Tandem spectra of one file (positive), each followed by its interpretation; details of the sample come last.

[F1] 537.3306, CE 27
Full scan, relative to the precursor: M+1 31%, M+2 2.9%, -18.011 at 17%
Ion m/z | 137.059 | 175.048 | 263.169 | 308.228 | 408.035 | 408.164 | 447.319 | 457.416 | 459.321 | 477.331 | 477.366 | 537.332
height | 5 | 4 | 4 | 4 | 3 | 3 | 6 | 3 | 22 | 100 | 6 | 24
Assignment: Best ion formula, uncertain: C32H50KO4+. This ion alone may not settle the call. RT 385 s.

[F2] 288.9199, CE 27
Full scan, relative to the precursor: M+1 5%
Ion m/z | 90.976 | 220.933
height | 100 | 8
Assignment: Likely inorganic or metal-containing ion. Confidence 0.65. RT 392 s.

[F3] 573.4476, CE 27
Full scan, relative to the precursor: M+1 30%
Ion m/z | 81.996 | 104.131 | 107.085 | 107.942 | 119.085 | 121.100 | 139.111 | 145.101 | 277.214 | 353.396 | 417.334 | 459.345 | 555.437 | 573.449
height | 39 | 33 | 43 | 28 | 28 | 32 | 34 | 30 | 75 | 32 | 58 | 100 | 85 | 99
label | - | - | C8H11+ | - | C9H11+ | C9H13+ | C9H15O+ | C11H13+ | C18H29O2+ | - | C27H45O3+ | C29H47O4+ | C36H59O4+ (loss of H2O) | precursor
Assignment: Best ion formula, uncertain: C36H61O5+. This scan alone may not settle the call. Confidence 0.69. RT 389 s.

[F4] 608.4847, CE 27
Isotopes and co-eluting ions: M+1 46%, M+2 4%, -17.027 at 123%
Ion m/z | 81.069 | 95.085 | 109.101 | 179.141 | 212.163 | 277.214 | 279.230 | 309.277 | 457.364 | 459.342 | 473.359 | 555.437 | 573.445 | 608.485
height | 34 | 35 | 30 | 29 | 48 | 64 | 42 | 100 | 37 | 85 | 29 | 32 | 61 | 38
label | C6H9+ | C7H11+ | C8H13+ | C12H19O+ | C12H22NO2+ | C18H29O2+ | C18H31O2+ | C20H37O2+ | - | - | - | C36H59O4+ (loss of 2 H2O + NH3) | C36H61O5+ (loss of H2O + NH3) | precursor
Assignment: Best ion formula, uncertain: C36H66NO6+. This ion alone may not settle the call. Confidence 0.85. RT 386 s.

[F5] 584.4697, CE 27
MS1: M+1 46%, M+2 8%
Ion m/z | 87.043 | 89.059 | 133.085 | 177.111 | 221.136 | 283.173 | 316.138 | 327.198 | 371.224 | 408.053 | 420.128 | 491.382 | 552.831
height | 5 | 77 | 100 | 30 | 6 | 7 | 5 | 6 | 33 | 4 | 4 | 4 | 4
label | C4H7O2+ | C4H9O2+ | C6H13O3+ | C8H17O4+ | C10H21O5+ | C12H27O7+ | - | C14H31O8+ | C16H35O9+ | - | - | - | -
Assignment: Tentatively CCCCCCCCCCCCCCOCCOCCOCCOCCOCCOCCOCCOCCO or a related isomer (C30H62O9, [M+NH4]+). Class: Organooxygen compounds. Confidence 0.59. RT 386 s.
Chance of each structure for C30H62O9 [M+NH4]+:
- CCCCCCCCCCCCCCOCCOCCOCCOCCOCCOCCOCCOCCO, p=0.59
- other, p=0.41

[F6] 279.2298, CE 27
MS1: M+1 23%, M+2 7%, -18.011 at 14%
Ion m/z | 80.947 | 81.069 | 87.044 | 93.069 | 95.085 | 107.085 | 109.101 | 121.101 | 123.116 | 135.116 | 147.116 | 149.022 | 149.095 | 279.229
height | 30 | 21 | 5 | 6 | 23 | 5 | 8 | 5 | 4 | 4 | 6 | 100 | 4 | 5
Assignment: The ion is C18H31O2+. Some main peaks are unassigned, so the spectrum may be mixed. RT 390 s.

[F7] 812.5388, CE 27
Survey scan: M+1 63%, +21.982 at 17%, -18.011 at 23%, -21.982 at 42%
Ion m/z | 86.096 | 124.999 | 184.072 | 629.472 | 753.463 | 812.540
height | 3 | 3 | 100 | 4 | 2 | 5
label | - | - | C5H15NO4P+ | - | - | precursor
Assignment: Tentatively CCCCCC=CCC1OC1CCCCCCCC(=O)OC(COC(=O)CCCCCCCCc1oc(CCC)c(C)c1C)COP(=O)([O-])OCC[N+](C)(C)C or a related isomer (C44H78NO10P, [M+H]+). Class: Glycerophospholipids. Confidence 0.51. RT 390 s.

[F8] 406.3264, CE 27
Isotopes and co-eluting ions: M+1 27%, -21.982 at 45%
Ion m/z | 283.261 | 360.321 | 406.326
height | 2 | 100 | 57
label | - | C22H43NNaO+ (loss of CH2O2) | precursor
Assignment: The ion is C23H45NNaO3+. This scan alone may not settle the call. Confidence 0.90. RT 391 s.
Chance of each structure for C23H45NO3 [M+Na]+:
- Serinolamide A, CCCCCCCCCCCCCC=CCCC(=O)N(C)C(CO)COC, p=0.21
- other, p=0.79

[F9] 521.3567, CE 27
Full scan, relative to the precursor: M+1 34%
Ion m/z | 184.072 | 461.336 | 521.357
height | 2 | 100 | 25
label | - | C30H46NaO2+ (loss of C2H4O2) | precursor
Assignment: Best ion formula, uncertain: C32H50NaO4+. Confidence 0.64. RT 389 s.

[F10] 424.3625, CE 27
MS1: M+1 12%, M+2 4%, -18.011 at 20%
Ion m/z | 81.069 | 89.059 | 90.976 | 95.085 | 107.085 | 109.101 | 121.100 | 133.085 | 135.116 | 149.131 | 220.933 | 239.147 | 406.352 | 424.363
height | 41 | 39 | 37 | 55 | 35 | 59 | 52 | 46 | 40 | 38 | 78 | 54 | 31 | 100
label | C6H9+ | - | - | C7H11+ | C8H11+ | C8H13+ | C9H13+ | - | C10H15+ | C11H17+ | - | C10H23O6+ | C22H48NO5+ (loss of H2O) | precursor
Assignment: Best ion formula, uncertain: C22H50NO6+. The call may need more than this one scan. Confidence 0.71. RT 391 s.

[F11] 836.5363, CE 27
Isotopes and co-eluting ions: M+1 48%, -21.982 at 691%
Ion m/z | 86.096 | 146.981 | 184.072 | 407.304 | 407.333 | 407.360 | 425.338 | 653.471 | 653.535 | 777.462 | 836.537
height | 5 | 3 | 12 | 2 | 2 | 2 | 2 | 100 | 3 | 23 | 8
label | C5H12N+ | - | - | - | - | - | - | - | - | C41H71NaO10P+ (loss of C3H9N) | precursor
Assignment: Best ion formula, uncertain: C44H80NNaO10P+. This ion alone may not settle the call. Confidence 0.62. RT 391 s.

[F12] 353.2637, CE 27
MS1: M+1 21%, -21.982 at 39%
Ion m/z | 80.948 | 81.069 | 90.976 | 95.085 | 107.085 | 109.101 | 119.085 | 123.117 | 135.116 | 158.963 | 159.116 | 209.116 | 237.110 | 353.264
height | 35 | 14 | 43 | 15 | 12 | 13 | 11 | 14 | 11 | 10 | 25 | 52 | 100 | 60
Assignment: Best ion formula, uncertain: C19H38NaO4+. RT 386 s.

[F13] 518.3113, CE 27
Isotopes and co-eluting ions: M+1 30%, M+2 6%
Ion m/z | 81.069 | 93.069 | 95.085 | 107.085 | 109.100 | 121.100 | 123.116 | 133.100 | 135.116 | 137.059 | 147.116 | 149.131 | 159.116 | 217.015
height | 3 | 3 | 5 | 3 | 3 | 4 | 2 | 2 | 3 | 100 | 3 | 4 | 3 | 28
label | - | - | C7H11+ | - | - | - | - | - | - | C8H9O2+ | - | - | - | C8H9O5S+
Assignment: Best ion formula, uncertain: C26H48NO7S+. Confidence 0.69. RT 393 s.

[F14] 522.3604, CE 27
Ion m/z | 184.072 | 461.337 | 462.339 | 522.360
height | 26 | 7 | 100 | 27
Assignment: The ion is C26H53NO7P+. This scan alone may not settle the call. RT 391 s.

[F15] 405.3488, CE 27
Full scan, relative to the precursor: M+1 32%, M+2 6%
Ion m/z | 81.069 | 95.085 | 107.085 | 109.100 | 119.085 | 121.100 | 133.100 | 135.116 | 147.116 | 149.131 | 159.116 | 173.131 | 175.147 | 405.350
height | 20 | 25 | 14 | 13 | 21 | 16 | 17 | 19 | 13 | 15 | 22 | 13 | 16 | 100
label | C6H9+ | C7H11+ | C8H11+ | C8H13+ | C9H11+ | C9H13+ | C10H13+ | C10H15+ | C11H15+ | C11H17+ | C12H15+ | C13H17+ | C13H19+ | precursor
Assignment: Best ion formula, uncertain: C30H45+. Confidence 0.69. RT 392 s.

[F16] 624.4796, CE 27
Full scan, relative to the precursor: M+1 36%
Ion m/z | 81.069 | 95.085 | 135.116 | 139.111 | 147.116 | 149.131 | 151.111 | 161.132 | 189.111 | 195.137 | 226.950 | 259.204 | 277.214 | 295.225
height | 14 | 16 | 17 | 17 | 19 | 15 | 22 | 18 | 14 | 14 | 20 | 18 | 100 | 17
label | C6H9+ | C7H11+ | C10H15+ | C9H15O+ | C11H15+ | C11H17+ | C10H15O+ | C12H17+ | C9H17O4+ | C12H19O2+ | - | C18H27O+ | C18H29O2+ | C18H31O3+
Assignment: Best ion formula, uncertain: C36H66NO7+. Confidence 0.55. RT 387 s.

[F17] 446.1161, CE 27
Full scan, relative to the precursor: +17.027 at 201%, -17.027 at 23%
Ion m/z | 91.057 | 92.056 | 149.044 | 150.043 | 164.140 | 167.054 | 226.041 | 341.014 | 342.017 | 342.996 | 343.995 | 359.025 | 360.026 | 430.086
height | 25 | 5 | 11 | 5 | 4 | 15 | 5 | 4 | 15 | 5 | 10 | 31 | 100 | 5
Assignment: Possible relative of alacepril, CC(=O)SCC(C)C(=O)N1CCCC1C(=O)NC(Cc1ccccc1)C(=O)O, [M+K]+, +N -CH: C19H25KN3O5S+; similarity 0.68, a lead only. RT 386 s.

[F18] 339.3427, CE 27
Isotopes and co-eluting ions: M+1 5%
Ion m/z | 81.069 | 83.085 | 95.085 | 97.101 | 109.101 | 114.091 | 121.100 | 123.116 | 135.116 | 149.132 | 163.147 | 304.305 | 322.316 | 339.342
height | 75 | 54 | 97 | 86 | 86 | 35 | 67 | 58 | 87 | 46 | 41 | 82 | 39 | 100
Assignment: A weak lead: FA 22:1 amide, C22H43NO, [M+H]+. What was isolated is the M+1 isotope of that ion. Confidence 0.81. RT 386 s.

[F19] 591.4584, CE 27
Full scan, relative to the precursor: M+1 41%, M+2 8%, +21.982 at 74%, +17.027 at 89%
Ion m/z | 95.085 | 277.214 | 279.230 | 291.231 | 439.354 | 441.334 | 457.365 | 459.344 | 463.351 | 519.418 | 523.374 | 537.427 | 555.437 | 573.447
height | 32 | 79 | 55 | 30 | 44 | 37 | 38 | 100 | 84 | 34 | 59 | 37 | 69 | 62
label | C7H11+ | C18H29O2+ | C18H31O2+ | C19H31O2+ | - | - | C30H49O3+ | C29H47O4+ | - | C36H55O2+ (loss of H8O4) | - | C36H57O3+ (loss of 3 H2O) | C36H59O4+ (loss of 2 H2O) | C36H61O5+ (loss of H2O)
Assignment: Likely formula C36H62O6 ([M+H]+, ion C36H63O6+). This scan alone may not settle the call. Confidence 0.76. RT 388 s.

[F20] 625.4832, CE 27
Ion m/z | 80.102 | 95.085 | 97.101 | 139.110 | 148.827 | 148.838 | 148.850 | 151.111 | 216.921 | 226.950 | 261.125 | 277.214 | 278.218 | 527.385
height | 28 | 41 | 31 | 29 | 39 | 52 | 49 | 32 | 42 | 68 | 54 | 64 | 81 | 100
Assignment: Low-mass fragments fit 97.101 C7H13+, 95.085 C7H11+. RT 388 s.

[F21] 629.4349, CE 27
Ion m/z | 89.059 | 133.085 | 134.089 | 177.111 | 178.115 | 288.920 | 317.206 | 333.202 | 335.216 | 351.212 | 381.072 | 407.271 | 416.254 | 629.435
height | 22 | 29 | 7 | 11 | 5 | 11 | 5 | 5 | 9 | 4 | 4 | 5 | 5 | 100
label | - | - | - | - | - | - | C18H30NaO3+ | - | C18H32NaO4+ | - | - | - | - | precursor
Assignment: Likely formula C36H62O7 ([M+Na]+, ion C36H62NaO7+). This scan alone may not settle the call. Confidence 0.72. The spectrum may be mixed. RT 390 s.

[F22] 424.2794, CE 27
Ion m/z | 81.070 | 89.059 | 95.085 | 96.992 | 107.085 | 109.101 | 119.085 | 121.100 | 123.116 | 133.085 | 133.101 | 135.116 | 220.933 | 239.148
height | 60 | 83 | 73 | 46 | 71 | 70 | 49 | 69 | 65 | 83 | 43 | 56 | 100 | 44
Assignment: Low-mass fragments fit 135.116 C10H15+, 133.101 C10H13+, 123.116 C9H15+, 121.100 C9H13+, 119.085 C9H11+, 109.101 C8H13+, 107.085 C8H11+, 95.085 C7H11+, 89.059 C4H9O2+, 81.070 C6H9+. The spectrum may be mixed. RT 388 s.

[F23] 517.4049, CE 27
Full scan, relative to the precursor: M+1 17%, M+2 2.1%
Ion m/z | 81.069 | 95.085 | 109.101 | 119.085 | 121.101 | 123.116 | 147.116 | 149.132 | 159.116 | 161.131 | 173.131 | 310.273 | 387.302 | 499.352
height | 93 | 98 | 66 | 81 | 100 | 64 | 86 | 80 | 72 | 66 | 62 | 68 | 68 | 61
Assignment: Low-mass fragments fit 173.131 C13H17+, 161.131 C12H17+, 159.116 C12H15+, 149.132 C11H17+, 147.116 C11H15+, 123.116 C9H15+, 121.101 C9H13+, 119.085 C9H11+, 109.101 C8H13+, 95.085 C7H11+, 81.069 C6H9+. Tentative formulas, best first: C36H53O2+, score 0.38. RT 391 s.

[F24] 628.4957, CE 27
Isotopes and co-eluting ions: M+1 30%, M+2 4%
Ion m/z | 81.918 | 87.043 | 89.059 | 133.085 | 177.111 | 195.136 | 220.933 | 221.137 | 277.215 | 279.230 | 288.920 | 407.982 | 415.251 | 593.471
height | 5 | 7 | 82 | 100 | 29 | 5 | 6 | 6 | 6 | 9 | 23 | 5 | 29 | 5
label | - | C4H7O2+ | C4H9O2+ | C6H13O3+ | C8H17O4+ | C12H19O2+ | - | C10H21O5+ | C18H29O2+ | C18H31O2+ | - | - | C18H39O10+ | -
Assignment: Tentatively CCCCCCCCCCCCCCOCCOCCOCCOCCOCCOCCOCCOCCOCCO or a related isomer (C32H66O10, [M+NH4]+). Class: Organooxygen compounds. Confidence 0.64. RT 388 s.
Chance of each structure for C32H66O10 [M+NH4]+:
- CCCCCCCCCCCCCCOCCOCCOCCOCCOCCOCCOCCOCCOCCO, p=0.64
- other, p=0.36

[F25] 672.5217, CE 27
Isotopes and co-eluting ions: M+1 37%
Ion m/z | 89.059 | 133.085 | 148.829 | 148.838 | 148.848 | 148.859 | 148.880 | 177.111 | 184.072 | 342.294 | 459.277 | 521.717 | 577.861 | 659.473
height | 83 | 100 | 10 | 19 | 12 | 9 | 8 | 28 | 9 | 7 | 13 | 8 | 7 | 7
label | C4H9O2+ | C6H13O3+ | - | - | - | - | - | C8H17O4+ | - | - | C20H43O11+ | - | - | -
Assignment: Likely formula C34H70O11 ([M+NH4]+, ion C34H74NO11+). Class: Organooxygen compounds. This scan alone may not settle the call. Confidence 0.86. RT 390 s.
Chance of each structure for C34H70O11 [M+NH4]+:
- CCCCCCCCCCCCCCOCCOCCOCCOCCOCCOCCOCCOCCOCCOCCO, p=0.25
- CCCCCCCCCCCCC(C)OCCOCCOCCOCCOCCOCCOCCOCCOCCOCCO (in silico), p=0.05
- other, p=0.70

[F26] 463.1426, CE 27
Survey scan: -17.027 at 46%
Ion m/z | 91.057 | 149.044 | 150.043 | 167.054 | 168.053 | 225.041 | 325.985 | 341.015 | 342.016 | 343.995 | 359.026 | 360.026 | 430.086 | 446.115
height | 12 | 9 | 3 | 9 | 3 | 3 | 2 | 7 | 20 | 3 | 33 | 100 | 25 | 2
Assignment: Likely siloxane background ion. This scan alone may not settle the call. Confidence 0.93. RT 389 s.

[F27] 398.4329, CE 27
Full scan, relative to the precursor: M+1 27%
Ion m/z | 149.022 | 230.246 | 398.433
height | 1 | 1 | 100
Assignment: Best ion formula, uncertain: C26H56NO+. RT 391 s.

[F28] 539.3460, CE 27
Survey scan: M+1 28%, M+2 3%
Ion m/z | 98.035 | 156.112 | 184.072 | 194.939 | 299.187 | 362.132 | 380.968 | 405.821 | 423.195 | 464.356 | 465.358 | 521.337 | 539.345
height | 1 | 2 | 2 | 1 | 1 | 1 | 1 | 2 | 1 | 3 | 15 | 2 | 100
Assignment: Best ion formula, uncertain: C32H52KO4+. This ion alone may not settle the call. RT 393 s.

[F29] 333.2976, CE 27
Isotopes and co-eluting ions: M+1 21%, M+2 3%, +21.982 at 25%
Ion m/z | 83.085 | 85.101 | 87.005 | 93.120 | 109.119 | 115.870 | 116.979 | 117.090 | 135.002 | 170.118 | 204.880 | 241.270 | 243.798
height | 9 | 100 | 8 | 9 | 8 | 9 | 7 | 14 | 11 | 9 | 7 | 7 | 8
label | C6H11+ | C6H13+ | - | - | - | - | - | C6H13O2+ | - | - | - | - | -
Assignment: Likely formula C19H40O4 ([M+H]+, ion C19H41O4+). This scan alone may not settle the call. Confidence 0.72. RT 388 s.

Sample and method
Species: Helicoverpa armigera
Instrument: Thermo Fusion Tribrid Orbitrap
Study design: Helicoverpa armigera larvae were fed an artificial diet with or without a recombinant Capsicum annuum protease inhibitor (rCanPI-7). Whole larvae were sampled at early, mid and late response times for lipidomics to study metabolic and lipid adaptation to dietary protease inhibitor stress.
Run details: method: positive mode; treatment: artificial diet with rCanPI-7 protease inhibitor; material: whole larvae; medium: artificial diet; time: early response (0.5-6 h)
Dataset: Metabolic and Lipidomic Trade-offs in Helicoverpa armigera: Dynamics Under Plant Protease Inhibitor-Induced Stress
